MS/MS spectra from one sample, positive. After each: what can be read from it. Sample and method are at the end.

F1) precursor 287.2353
strong (>30%): 285.2190 287.2351 [C20H31O+ precursor]
medium (5-30%): 91.0533 [C7H7+ loss of C13H24O] 97.0622 119.0825 121.1026 [C9H13+ loss of C11H18O] 133.1003 [C10H13+ loss of C10H18O] 135.0807 [C9H11O+ loss of C11H20] 135.1183 [C10H15+ loss of C10H16O] 139.1131 [C9H15O+ loss of C11H16] 142.0794 144.0922 145.1002 [C11H13+ loss of C9H18O] 147.0768 147.1192 149.0990 149.1306 150.1371 151.1147 159.1151 [C12H15+ loss of C8H16O] 161.1318 [C12H17+ loss of C8H14O] 163.1133 [C11H15O+ loss of C9H16] 163.1428 171.1129 173.0944 [C12H13O+ loss of C8H18] 173.1322 [C13H17+ loss of C7H14O] 175.1054 185.1333 [C14H17+ loss of C6H14O] 201.1286 [C14H17O+ loss of C6H14] 204.1491 211.1541 213.1627 [C16H21+ loss of C4H10O] 215.1450 [C15H19O+ loss of C5H12] 217.1569 [C15H21O+ loss of C5H10] 229.1992 245.1908 [C17H25O+ loss of C3H6]
Annotation?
Best ion formula, uncertain: C20H31O+. tR 10.0 min.
Candidates for C20H30O [M+H]+, with the chance of each: 0.06 Abietal, CC(C)C1=CC2=CCC3C(C)(C=O)CCCC3(C)C2CC1; 0.04 CC1CC2C3CCC(=O)C3(C)CCC2C2(C)CCCC=C12; 0.04 CC1CC(=O)C2(C)CCC3C(CC=C4CCCCC43C)C12; 0.86 not listed

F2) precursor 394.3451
strong (>30%): 322.2519 [C23H32N+ loss of C5H12] 394.3453 [C28H44N+ precursor]
medium (5-30%): 134.0959 [C9H12N+] 323.2558
weak (<5%): 88.0773 106.0661 [C7H8N+] 119.0744 135.0989 149.0205 150.0276 211.1434 229.1637 233.1217 250.1592 251.1663 251.8538 266.1744 324.2575 324.3164 325.2536 339.2051 371.2791 379.2591
What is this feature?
[M+H]+ of C28H43N; best candidate, uncertain: DODPA, CC(C)(C)CC(C)(C)c1ccc(Nc2ccc(C(C)(C)CC(C)(C)C)cc2)cc1. This scan alone may not settle the call. tR 10.1 min.
Candidates for C28H43N [M+H]+, with the chance of each: 0.59 DODPA, CC(C)(C)CC(C)(C)c1ccc(Nc2ccc(C(C)(C)CC(C)(C)C)cc2)cc1; 0.06 CCC(C)CC(C)(C)c1ccc(Nc2ccc(C(C)(C)CC(C)(C)C)cc2)cc1; 0.35 not listed

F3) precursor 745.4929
strong (>30%): 195.0019 [C3H9NaO6P+]
medium (5-30%): 79.0535 81.0720 95.0373 95.0858 [C7H11+] 108.0853 115.0770 [C6H11O2+] 117.0908 [C6H13O2+] 118.0896 123.1188 [C9H15+] 137.1101 150.0519 155.1072 [C9H15O2+] 175.1344 [C9H19O3+] 176.9871 194.1165 197.0007 227.1961 233.1793 246.0643 281.0531 283.0540 299.0537 365.1357 377.1855 429.0895 445.2349 [C20H39NaO7P+] 475.2386 [C21H41NaO8P+] 495.2787 551.4989 552.4967 573.4762 574.4899 654.4441 743.9553 745.4900
What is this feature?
Best ion formula, uncertain: C38H75NaO10P+. tR 10.2 min.

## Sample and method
Source given for the study: environmental samples
MS platform: maXis
Preparation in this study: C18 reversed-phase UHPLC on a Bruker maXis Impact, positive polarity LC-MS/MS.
Material: bacterial isolate
Setting: cave
Dataset: Cave Bacteria Metabolic Profiling
Repository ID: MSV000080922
